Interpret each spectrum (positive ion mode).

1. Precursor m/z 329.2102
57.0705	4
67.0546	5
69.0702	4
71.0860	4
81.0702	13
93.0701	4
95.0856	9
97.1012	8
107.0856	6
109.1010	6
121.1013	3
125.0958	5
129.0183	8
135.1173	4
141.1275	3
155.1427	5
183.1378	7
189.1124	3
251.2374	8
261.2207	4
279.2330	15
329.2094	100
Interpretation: Tentative composition C19H30NaO3+. This ion alone may not settle the call. RT 586 s.
Peaks: 57.0705 = C4H9+ | 67.0546 = C5H7+ | 69.0702 = C5H9+ | 71.0860 = C5H11+ | 81.0702 = C6H9+ | 93.0701 = C7H9+ | 95.0856 = C7H11+ | 97.1012 = C7H13+ | 107.0856 = C8H11+ | 109.1010 = C8H13+ | 121.1013 = C9H13+ | 125.0958 = C8H13O+ | 135.1173 = C10H15+ | 141.1275 = C9H17O+ | 155.1427 = C10H19O+ | 183.1378 = C11H19O2+ | 261.2207 = C18H29O+ (CHNaO2 lost) | 329.2094 = C19H30NaO3+ precursor

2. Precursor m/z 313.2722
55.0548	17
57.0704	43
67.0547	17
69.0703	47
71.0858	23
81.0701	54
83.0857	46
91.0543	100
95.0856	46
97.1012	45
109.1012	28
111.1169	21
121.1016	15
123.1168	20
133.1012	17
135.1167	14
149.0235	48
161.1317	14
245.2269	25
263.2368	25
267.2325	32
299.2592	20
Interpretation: Small ions: 123.1168 C9H15+, 111.1169 C8H15+, 109.1012 C8H13+, 97.1012 C7H13+, 95.0856 C7H11+, 91.0543 C7H7+, 83.0857 C6H11+, 81.0701 C6H9+, 71.0858 C5H11+, 69.0703 C5H9+, 67.0547 C5H7+, 57.0704 C4H9+, 55.0548 C4H7+. Often a marker: 91.0543 (benzyl or tropylium); isomers are possible. Formula: undetermined. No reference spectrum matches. RT 567 s.

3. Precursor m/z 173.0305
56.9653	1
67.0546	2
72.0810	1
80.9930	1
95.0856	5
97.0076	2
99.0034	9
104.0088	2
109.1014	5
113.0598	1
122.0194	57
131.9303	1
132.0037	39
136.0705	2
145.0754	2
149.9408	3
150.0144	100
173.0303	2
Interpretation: Formula: undetermined. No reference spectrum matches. RT 235 s.

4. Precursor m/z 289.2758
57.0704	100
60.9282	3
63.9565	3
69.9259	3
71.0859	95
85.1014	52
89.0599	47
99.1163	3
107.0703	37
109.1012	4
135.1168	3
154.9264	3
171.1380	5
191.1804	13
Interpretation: Small ions: 107.0703 C4H11O3+, 89.0599 C4H9O2+, 85.1014 C6H13+, 71.0859 C5H11+, 57.0704 C4H9+. Often a marker: 89.0599 (polyethylene glycol unit); isomers are possible. Formula: undetermined. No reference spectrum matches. RT 582 s.

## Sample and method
Sample origin: Mus musculus
Instrument: Q Exactive
Preparation in this study: Microflow LC on a Q Exactive.
Study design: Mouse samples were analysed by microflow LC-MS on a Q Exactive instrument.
Method: microflow LC, Q Exactive
Data set: 07192021 samples QE data
